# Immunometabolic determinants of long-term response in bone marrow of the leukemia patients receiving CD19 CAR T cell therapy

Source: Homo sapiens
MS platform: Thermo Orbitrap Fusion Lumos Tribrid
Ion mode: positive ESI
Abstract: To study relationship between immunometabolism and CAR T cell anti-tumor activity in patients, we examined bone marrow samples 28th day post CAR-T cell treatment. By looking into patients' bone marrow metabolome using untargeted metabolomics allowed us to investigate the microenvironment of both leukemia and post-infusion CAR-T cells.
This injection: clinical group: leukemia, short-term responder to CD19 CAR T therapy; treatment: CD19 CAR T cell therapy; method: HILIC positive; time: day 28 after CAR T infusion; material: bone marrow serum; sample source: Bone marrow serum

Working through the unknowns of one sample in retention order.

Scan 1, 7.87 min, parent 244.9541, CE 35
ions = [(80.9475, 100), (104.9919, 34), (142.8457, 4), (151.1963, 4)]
Reads as inorganic or metal-containing ion.

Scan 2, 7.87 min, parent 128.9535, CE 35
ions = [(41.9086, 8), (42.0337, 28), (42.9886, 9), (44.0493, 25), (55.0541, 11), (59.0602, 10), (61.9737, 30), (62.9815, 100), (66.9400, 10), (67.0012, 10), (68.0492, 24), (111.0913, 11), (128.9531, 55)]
No formula scored well. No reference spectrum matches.

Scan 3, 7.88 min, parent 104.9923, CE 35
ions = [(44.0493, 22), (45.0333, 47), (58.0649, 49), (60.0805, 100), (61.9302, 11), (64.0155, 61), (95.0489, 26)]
No formula scored well. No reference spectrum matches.

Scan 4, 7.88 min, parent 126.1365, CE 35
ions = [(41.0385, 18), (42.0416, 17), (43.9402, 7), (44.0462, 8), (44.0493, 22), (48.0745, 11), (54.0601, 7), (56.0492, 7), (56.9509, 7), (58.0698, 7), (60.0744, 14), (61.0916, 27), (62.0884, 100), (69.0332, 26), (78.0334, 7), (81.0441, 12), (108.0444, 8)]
No formula scored well. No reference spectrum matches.

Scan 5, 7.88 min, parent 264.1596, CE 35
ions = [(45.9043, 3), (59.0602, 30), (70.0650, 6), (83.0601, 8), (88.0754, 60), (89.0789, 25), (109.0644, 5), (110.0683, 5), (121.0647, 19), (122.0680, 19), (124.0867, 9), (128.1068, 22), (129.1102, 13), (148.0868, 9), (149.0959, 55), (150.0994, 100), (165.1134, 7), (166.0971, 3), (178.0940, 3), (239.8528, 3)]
Likely formula C15H21NO3 ([M+H]+, ion C15H22NO3+). Much of the strong signal is not assigned to this ion.

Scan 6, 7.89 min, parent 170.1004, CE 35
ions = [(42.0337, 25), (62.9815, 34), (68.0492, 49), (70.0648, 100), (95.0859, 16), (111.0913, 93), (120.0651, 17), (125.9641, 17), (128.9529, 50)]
Fragments with one fitting formula: 70.0648 C4H8N+, 68.0492 C4H6N+, 42.0337 C2H4N+. No formula scored well. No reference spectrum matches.

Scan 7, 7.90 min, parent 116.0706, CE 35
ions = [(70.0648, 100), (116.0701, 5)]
Likely formula C5H9NO2 ([M+H]+, ion C5H10NO2+).
Possible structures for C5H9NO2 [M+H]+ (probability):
Proline, O=C(O)C1CCCN1: 0.32
Allylglycine, C=CCC(N)C(=O)O: 0.04
not listed: 0.64
Annotated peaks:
116.0701 = precursor
70.0648 = C4H8N+ (CH2O2 lost)

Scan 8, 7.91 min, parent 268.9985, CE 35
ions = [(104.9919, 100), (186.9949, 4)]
Probably not a sample metabolite as such: salt cluster ion, C6H9O6Na4+.

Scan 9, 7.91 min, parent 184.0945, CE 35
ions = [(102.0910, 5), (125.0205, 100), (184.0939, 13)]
[M+Na]+ of C7H15NO3; best candidate, uncertain: Carnitine, C[N+](C)(C)CC(O)CC(=O)O. A better scan would help confirm this.
Possible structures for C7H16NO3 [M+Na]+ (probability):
Carnitine, C[N+](C)(C)CC(O)CC(=O)O: 0.67
not listed: 0.33
Annotated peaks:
184.0939 = precursor
125.0205 = C4H6NaO3+ (C3H9N lost)
102.0910 = C5H12NO+ (C2H3NaO2 lost)

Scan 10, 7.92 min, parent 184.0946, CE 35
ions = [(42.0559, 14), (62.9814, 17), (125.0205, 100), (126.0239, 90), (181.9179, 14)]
Composition C7H15NNaO3+; not identified further. Another ion of the same compound would help confirm this. Much of the strong signal is not assigned to this ion.

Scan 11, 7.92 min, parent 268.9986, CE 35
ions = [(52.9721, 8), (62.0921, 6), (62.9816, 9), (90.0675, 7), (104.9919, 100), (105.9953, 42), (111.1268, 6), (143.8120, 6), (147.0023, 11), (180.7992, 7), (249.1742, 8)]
Probably not a sample metabolite as such: salt cluster ion, C6H9O6Na4+.

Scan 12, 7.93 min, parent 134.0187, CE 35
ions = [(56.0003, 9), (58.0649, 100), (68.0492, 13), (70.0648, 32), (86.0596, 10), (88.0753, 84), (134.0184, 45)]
No formula scored well. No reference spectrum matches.

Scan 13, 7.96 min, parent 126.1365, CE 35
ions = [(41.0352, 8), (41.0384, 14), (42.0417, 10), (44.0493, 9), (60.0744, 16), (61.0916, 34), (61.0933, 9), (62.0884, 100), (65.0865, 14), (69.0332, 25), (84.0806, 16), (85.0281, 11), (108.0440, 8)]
No formula scored well. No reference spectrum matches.

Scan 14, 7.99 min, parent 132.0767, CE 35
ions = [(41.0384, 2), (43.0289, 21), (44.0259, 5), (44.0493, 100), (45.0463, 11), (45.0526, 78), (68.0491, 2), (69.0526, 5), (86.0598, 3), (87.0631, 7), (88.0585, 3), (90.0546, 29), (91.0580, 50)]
[M+H]+ of C4H9N3O2; best candidate, uncertain: Creatine, CN(CC(=O)O)C(=N)N.
Possible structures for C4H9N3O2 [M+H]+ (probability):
Creatine, CN(CC(=O)O)C(=N)N: 0.51
2-carbamimidamidopropanoic acid, CC(NC(=N)N)C(=O)O: 0.05
not listed: 0.44
Annotated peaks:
90.0546 = C3H8NO2+ (CH2N2 lost)
44.0493 = C2H6N+ (C2H4N2O2 lost)

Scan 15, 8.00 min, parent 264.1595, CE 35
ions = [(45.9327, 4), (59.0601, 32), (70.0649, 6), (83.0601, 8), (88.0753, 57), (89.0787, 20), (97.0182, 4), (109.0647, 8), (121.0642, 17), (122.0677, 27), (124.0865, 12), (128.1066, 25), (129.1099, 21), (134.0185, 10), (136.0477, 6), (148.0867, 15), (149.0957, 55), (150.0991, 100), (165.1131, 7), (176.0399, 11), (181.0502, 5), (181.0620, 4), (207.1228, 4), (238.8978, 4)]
Likely formula C15H21NO3 ([M+H]+, ion C15H22NO3+). Much of the strong signal is not assigned to this ion.

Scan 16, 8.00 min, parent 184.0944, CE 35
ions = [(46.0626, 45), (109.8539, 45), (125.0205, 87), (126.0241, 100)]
Composition C7H15NNaO3+; not identified further. Another ion of the same compound would help confirm this. Much of the strong signal is not assigned to this ion.

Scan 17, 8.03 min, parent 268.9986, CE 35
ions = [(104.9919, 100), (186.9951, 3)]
Probably not a sample metabolite as such: salt cluster ion, C6H9O6Na4+. A better scan would help confirm this.

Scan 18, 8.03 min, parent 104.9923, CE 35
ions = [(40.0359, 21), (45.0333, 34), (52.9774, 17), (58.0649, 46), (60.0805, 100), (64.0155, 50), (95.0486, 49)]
No formula scored well. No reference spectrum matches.

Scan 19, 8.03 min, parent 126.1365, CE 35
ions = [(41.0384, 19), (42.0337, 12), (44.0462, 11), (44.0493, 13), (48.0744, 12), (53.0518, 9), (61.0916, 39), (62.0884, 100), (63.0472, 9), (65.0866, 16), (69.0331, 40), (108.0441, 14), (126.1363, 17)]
No formula scored well. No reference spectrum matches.
